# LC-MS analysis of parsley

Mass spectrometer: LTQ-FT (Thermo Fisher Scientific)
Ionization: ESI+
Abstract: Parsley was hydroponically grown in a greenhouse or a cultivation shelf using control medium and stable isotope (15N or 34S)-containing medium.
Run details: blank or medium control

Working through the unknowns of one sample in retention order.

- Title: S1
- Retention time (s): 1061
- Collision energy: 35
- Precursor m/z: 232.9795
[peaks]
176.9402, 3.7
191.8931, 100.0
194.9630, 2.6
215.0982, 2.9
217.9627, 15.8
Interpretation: Reads as inorganic or metal-containing ion. A better scan would help confirm this.

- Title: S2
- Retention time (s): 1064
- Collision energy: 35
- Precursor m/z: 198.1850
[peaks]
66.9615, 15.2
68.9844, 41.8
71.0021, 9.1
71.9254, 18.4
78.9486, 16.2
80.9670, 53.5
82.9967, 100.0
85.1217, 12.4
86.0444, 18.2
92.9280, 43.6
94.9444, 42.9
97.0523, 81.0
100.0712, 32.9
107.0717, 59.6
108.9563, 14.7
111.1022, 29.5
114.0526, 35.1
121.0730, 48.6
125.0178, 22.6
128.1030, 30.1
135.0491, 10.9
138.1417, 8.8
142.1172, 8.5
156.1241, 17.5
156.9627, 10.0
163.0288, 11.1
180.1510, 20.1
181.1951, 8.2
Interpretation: Tentative composition C12H24NO+. Some main peaks are unassigned, so the spectrum may be mixed.

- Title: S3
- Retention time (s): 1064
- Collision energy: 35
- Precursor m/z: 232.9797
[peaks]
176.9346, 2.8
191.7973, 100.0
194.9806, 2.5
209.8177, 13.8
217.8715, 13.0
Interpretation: Reads as inorganic or metal-containing ion.

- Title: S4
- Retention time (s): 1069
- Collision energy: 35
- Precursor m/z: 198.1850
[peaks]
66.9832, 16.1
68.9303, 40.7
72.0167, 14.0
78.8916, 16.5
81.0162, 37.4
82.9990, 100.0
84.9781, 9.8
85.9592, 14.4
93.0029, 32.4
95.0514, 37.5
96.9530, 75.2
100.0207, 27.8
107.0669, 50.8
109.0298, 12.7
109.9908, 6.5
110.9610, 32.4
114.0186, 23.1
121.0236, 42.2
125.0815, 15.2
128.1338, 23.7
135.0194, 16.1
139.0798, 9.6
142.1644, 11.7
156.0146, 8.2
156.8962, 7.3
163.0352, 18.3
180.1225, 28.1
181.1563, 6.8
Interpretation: Tentative composition C12H24NO+. Some main peaks are unassigned, so the spectrum may be mixed. The spectrum may be mixed.

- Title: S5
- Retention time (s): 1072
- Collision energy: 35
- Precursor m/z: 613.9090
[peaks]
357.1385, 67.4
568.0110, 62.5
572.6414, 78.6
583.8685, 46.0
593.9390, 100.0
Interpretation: Reads as inorganic or metal-containing ion. The spectrum may be mixed.

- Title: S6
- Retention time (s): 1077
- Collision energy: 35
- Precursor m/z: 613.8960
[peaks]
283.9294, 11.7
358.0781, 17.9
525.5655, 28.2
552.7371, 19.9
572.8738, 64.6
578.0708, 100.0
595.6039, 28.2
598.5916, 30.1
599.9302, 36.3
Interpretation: Reads as inorganic or metal-containing ion. The spectrum may be mixed.

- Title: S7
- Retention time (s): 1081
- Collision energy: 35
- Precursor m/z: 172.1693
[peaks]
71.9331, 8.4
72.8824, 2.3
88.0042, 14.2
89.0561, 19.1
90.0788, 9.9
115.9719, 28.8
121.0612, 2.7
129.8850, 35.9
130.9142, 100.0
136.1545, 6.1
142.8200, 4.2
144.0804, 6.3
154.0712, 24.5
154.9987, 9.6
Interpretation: Tentative composition C10H22NO+. Some main peaks are unassigned, so the spectrum may be mixed. The spectrum may be mixed.

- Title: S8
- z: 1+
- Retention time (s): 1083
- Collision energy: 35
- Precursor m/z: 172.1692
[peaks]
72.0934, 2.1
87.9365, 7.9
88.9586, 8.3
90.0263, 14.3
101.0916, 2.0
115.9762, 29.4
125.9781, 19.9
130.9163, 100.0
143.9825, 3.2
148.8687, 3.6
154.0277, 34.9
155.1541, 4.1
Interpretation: Tentative composition C10H22NO+. A better scan would help confirm this. Some main peaks are unassigned, so the spectrum may be mixed. The spectrum may be mixed.
